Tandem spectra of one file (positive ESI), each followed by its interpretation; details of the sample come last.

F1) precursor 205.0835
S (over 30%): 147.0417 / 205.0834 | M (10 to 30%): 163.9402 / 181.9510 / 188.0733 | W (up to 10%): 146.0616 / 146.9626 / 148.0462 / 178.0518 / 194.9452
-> Best ion formula, uncertain: C10H14NaO3+. (p = 0.66). It comes off at 81 s.

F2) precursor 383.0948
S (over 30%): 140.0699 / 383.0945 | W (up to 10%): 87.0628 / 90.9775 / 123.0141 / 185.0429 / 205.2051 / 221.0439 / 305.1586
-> Mass differences fit C6H10O5 to 221.0439. Composition C15H20NaO10+; not identified further. This scan alone may not settle the call. It comes off at 60 s.

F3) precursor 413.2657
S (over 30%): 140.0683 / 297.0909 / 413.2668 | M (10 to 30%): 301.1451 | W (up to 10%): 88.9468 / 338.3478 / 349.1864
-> Best ion formula, uncertain: C24H38NaO4+. This scan alone may not settle the call. It comes off at 67 s.

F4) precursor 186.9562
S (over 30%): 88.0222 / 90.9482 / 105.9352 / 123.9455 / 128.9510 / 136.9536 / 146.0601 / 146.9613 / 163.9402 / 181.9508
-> Likely inorganic or metal-containing ion. (p = 0.80). It comes off at 70 s.

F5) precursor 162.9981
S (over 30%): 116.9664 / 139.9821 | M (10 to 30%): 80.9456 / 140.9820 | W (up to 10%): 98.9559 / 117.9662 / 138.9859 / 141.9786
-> Likely inorganic or metal-containing ion. (p = 0.80). It comes off at 63 s.

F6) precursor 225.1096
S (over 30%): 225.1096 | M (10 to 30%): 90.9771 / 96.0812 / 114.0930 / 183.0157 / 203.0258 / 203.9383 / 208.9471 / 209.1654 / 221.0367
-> Best ion formula, uncertain: C10H18NaO4+. Much of the strong signal is not assigned to this ion. It comes off at 59 s.

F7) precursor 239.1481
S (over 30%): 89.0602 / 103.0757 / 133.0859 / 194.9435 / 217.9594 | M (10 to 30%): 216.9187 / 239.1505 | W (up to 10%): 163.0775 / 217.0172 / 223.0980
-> Fragment formulas: 103.0757 C5H11O2+, 89.0602 C4H9O2+. Tentatively pentaethylene glycol, OCCOCCOCCOCCOCCO or a related isomer (C10H22O6, [M+H]+). (p = 0.58). It comes off at 90 s.
Ranked candidates for C10H22O6 [M+H]+: pentaethylene glycol, OCCOCCOCCOCCOCCO (0.43) | not listed (0.57)

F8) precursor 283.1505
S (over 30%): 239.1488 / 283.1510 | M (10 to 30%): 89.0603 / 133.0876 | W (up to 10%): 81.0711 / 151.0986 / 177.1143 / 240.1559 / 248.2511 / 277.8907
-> Best ion formula, uncertain: C13H24NaO5+. This scan alone may not settle the call. It comes off at 81 s.

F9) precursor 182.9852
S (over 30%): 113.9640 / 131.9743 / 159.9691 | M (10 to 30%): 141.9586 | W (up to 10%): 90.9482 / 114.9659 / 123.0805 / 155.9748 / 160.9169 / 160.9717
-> Likely inorganic or metal-containing ion. (p = 0.80). It comes off at 76 s.

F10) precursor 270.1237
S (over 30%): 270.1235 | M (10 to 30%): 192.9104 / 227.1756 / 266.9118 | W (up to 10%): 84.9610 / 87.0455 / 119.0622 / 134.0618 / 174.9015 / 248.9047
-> Not annotated. It comes off at 77 s.

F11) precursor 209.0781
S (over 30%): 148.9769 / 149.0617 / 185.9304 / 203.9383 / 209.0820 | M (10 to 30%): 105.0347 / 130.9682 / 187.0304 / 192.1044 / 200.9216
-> Unassigned. It comes off at 59 s.

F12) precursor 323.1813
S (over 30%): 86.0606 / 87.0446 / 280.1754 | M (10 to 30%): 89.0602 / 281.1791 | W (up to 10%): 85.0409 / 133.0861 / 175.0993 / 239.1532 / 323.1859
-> Mass differences fit HNCO to 280.1754. Fragments with one fitting formula: 89.0602 C4H9O2+, 87.0446 C4H7O2+, 86.0606 C4H8NO+. Often a marker: 89.0602 (polyethylene glycol unit); isomers are possible. Formula candidates: C13H27N2O7+ (score 0.49, explains 67%). It comes off at 78 s.

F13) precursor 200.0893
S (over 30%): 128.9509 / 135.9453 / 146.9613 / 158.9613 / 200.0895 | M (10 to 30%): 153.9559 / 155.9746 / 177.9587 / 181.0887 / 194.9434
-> Best ion formula, uncertain: C7H15NNaO4+. This ion alone may not settle the call. Much of the strong signal is not assigned to this ion. It comes off at 84 s.

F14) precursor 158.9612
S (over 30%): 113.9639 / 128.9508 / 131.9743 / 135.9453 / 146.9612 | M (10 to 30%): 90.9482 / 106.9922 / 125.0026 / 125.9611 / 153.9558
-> Likely inorganic or metal-containing ion. (p = 0.80). It comes off at 90 s.

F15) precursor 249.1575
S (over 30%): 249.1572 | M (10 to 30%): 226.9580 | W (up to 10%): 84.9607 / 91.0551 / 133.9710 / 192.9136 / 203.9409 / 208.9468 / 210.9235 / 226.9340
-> Likely inorganic or metal-containing ion. (p = 0.80). It comes off at 73 s.

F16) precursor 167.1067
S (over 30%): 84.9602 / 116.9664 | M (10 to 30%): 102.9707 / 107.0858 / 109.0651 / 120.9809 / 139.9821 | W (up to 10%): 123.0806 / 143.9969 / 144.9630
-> Mass differences fit C2H4O2 to 107.0858. Fragment formulas: 109.0651 C7H9O+, 107.0858 C8H11+. C10H15O2+; most likely C10H14O2 as [M+H]+. No structure assigned. Much of the strong signal is not assigned to this ion. It comes off at 87 s.

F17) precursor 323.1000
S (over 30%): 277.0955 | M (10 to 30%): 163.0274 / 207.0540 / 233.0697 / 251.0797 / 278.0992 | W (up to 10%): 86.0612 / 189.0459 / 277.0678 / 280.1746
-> Likely metal adduct ion. (p = 0.51). It comes off at 59 s.

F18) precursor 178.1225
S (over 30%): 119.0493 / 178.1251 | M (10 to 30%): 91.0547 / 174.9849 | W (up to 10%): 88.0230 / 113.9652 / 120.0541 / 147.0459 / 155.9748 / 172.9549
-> Mass differences fit C3H9N to 119.0493. Fragments with one fitting formula: 91.0547 C7H7+. Often a marker: 91.0547 (benzyl or tropylium); isomers are possible. It comes off at 64 s.

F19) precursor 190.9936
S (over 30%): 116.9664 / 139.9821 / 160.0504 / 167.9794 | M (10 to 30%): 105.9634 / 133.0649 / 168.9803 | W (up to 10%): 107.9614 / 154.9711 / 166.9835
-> Likely inorganic or metal-containing ion. (p = 0.80). It comes off at 83 s.

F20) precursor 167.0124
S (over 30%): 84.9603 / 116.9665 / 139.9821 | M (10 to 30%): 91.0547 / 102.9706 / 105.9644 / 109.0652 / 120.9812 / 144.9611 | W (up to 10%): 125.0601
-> Likely inorganic or metal-containing ion. (p = 0.80). It comes off at 61 s.

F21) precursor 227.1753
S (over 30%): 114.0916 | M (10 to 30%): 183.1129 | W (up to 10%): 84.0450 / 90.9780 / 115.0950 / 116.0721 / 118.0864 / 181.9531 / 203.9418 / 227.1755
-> Composition C12H23N2O2+; not identified further. This scan alone may not settle the call. (p = 0.95). It comes off at 62 s.

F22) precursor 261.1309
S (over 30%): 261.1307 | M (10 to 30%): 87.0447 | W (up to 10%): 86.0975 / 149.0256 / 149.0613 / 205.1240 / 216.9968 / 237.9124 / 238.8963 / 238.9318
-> Unassigned. It comes off at 86 s.

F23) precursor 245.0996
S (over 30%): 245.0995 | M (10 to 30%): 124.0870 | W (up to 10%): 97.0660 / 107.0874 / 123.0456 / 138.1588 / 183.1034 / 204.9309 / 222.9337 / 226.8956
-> Fragments with one fitting formula: 124.0870 C6H10N3+. It comes off at 83 s.

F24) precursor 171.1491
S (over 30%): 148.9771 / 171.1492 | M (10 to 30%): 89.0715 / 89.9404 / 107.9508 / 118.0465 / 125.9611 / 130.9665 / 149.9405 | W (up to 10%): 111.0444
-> Best ion formula, uncertain: C9H19N2O+. The call may need more than this one scan. Much of the strong signal is not assigned to this ion. It comes off at 59 s.

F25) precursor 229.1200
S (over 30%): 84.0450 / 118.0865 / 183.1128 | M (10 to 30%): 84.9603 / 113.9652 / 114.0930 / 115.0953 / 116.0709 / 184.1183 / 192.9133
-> Fragments with one fitting formula: 118.0865 C5H12NO2+, 116.0709 C5H10NO2+, 84.0450 C4H6NO+. Often a marker: 84.0450 (glutamate or glutamine fragment); isomers are possible. It comes off at 61 s.

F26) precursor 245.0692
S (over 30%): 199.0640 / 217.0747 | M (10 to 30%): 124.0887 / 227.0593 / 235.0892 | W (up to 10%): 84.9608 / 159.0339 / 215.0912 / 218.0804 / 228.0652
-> Likely metal adduct ion. (p = 0.85). It comes off at 60 s.

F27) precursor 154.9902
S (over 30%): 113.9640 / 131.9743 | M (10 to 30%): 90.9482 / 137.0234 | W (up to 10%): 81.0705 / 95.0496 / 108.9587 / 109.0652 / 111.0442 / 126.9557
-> Likely inorganic or metal-containing ion. (p = 0.80). It comes off at 85 s.

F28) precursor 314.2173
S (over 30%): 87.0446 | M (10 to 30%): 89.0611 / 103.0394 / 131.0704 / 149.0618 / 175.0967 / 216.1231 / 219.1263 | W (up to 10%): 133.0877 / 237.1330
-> Best ion formula, uncertain: C13H32NO7+. The call may need more than this one scan. (p = 0.68). It comes off at 83 s.

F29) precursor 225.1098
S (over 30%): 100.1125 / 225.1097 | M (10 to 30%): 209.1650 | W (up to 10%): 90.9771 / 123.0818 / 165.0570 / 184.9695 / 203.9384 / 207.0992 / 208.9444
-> Mass differences fit H2O to 207.0992. Best ion formula, uncertain: C10H18NaO4+. This scan alone may not settle the call. It comes off at 83 s.

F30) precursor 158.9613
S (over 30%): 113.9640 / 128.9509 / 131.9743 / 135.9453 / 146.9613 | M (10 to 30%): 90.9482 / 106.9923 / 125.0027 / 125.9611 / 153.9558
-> Likely inorganic or metal-containing ion. (p = 0.80). It comes off at 63 s.

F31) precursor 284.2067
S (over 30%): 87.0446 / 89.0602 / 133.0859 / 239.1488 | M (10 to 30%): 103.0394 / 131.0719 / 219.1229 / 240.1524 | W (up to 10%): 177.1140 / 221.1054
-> Mass differences fit C2H7N to 239.1488. Assigned ions: 239.1488 C10H23O6+, 103.0394 C4H7O3+, 89.0602 C4H9O2+, 87.0446 C4H7O2+. Best ion formula, uncertain: C12H30NO6+. (p = 0.63). It comes off at 74 s.
Ranked candidates for C12H26O6 [M+NH4]+: 3,6,9,12,15-Pentaoxaheptadecan-1-ol, CCOCCOCCOCCOCCOCCO (0.18) | CCOC(COCCOCCOCCO)OCC (in silico) (0.03) | not listed (0.79)

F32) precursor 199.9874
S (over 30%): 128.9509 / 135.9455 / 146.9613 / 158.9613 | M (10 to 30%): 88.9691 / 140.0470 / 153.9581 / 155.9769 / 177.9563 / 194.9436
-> Likely inorganic or metal-containing ion. (p = 0.80). It comes off at 65 s.

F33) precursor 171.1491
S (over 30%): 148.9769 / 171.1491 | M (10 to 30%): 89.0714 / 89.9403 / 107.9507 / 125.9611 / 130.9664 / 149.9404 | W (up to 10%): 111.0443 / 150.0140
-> Best ion formula, uncertain: C9H19N2O+. The call may need more than this one scan. Much of the strong signal is not assigned to this ion. It comes off at 88 s.

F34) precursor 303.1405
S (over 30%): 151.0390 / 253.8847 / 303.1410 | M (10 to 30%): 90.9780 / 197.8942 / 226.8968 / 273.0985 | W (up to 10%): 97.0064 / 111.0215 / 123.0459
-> Best ion formula, uncertain: C12H24NaO7+. This ion alone may not settle the call. It comes off at 76 s.

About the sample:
Source: Homo sapiens
Acquired on: Q Exactive
Preparation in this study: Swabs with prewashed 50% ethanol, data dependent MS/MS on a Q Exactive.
Extract: 50% ethanol swab
Material: skin or object surface swab
Study: MS Group 4 Person 4.1 through 4.4
Accession: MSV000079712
